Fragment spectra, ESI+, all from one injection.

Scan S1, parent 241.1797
81.070 (230, C6H9+), 95.086 (277, C7H11+), 97.065 (228, C6H9O+), 121.101 (326, C9H13+), 131.086 (292, C10H11+), 145.101 (253, C11H13+ loss of C3H12O3), 147.117 (701, C11H15+ loss of C3H10O3), 187.148 (710, C14H19+ loss of 3 H2O), 200.237 (276), 223.169 (999, C14H23O2+ loss of H2O)
Call: Tentatively the lipid FA 14:2;O (C14H24O3, [M+H]+). Retention time: 9.1 min.

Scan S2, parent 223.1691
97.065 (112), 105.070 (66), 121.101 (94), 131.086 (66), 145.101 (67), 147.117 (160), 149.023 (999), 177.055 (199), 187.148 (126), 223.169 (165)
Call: Composition C14H23O2+; not identified further. Much of the strong signal is not assigned to this ion. Retention time: 9.1 min.

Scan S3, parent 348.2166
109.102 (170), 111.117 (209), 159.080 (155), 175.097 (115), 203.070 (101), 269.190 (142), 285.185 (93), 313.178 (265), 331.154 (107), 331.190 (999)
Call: Ion C20H30NO4+, likely [M+NH4]+ of C20H26O4; structure open. Retention time: 8.9 min.

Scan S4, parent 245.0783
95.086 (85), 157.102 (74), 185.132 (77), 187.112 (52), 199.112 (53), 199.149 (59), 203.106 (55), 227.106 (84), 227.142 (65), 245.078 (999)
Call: Ion formula probably C12H14NaO4+. Retention time: 8.9 min.

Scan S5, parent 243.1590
81.071 (258, C6H9+), 105.070 (174, C8H9+), 119.086 (225, C9H11+), 123.117 (179, C9H15+), 133.101 (183, C10H13+), 147.117 (774, C11H15+ loss of C2H8O4), 165.127 (362, C11H17O+ loss of C2H6O3), 175.112 (176, C12H15O+ loss of CH8O3), 189.164 (247), 229.144 (999, C12H21O4+ loss of CH2)
Call: Tentatively the lipid FA 12:2;O2 methyl ester (C13H22O4, [M+H]+). Retention time: 8.9 min.

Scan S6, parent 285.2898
86.097 (22), 95.086 (30), 109.101 (24), 149.096 (49), 183.175 (21), 225.128 (24), 239.143 (28), 240.232 (999, C15H30NO+ loss of C2H7N), 267.138 (24), 285.290 (476, precursor)
Call: [M+H]+ of C17H36N2O; probably N-[3-(Dimethylamino)propyl]dodecanamide, CCCCCCCCCCCC(=O)NCCCN(C)C or a near isomer. Retention time: 8.8 min.
Chance of each structure for C17H36N2O [M+H]+: N-[3-(Dimethylamino)propyl]dodecanamide, CCCCCCCCCCCC(=O)NCCCN(C)C (75%); not listed (25%)

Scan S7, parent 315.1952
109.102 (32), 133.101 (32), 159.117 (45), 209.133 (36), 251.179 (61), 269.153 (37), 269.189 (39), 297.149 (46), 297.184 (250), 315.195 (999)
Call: Composition C20H27O3+; not identified further. Retention time: 8.8 min.

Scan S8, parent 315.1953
119.086 (154, C9H11+), 133.101 (121, C10H13+), 159.117 (191, C12H15+), 209.133 (132, C16H17+), 251.180 (202, C19H23+ loss of CH2O2 + H2O), 269.154 (145, C18H21O2+ loss of C2H6O), 279.198 (158), 297.150 (144), 297.183 (999), 315.196 (627, precursor)
Call: Composition C20H27O3+; not identified further. Retention time: 9.1 min.

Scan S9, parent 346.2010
220.133 (159, C13H18NO2+), 255.174 (137, C18H23O+ loss of C2H5NO3), 265.159 (62, C19H21O+ loss of CH7NO3), 283.170 (221, C19H23O2+ loss of CH5NO2), 286.180 (216), 301.178 (98), 311.164 (164), 328.194 (69), 329.173 (314), 346.202 (999, precursor)
Call: Composition C20H28NO4+; not identified further. Retention time: 9.0 min.

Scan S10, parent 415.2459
83.086 (321, C6H11+), 98.985 (529, H4O4P+), 101.096 (301, C6H13O+), 125.000 (232, C2H6O4P+), 143.011 (932, C2H8O5P+), 199.073 (893, C6H16O5P+), 243.099 (999, C8H20O6P+), 297.146 (462, C12H26O6P+), 299.163 (277, C12H28O6P+), 397.246 (215)
Call: [M+H]+ of C18H39O8P; probably bis(2-butoxyethyl) 2-(3-hydroxybutoxy)ethyl phosphate, CCCCOCCOP(=O)(OCCOCCCC)OCCOCCC(C)O or a near isomer. Retention time: 9.1 min.

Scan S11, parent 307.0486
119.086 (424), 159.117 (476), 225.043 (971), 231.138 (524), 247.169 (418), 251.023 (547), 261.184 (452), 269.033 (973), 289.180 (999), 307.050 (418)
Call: Small ions: 119.086 C9H11+. Retention time: 8.9 min.

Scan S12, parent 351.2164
95.086 (698, C7H11+), 145.101 (328, C11H13+), 147.117 (399, C11H15+), 159.117 (764, C12H15+), 205.122 (444, C13H17O2+), 227.179 (320, C17H23+), 287.201 (877, C19H27O2+ loss of CH2O2 + H2O), 315.195 (999), 333.206 (450), 334.172 (336)
Call: Ion C20H31O5+, likely [M+H]+ of C20H30O5; structure open. Retention time: 8.8 min.

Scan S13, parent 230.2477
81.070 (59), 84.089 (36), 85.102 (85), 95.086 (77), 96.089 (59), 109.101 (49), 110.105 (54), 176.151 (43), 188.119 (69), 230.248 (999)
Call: Composition C14H32NO+; not identified further. A better scan would help confirm this. Retention time: 9.1 min.

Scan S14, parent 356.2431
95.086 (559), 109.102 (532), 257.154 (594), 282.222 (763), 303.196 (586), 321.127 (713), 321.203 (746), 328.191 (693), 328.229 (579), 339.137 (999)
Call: Ion formula probably C19H34NO5+. Retention time: 9.0 min.

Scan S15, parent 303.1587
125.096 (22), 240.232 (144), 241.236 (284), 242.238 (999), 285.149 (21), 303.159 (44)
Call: Composition C18H23O4+; not identified further. A better scan would help confirm this. Much of the strong signal is not assigned to this ion. Retention time: 8.8 min.

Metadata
Source given for the study: environmental samples
Mass spectrometer: Q Exactive
Preparation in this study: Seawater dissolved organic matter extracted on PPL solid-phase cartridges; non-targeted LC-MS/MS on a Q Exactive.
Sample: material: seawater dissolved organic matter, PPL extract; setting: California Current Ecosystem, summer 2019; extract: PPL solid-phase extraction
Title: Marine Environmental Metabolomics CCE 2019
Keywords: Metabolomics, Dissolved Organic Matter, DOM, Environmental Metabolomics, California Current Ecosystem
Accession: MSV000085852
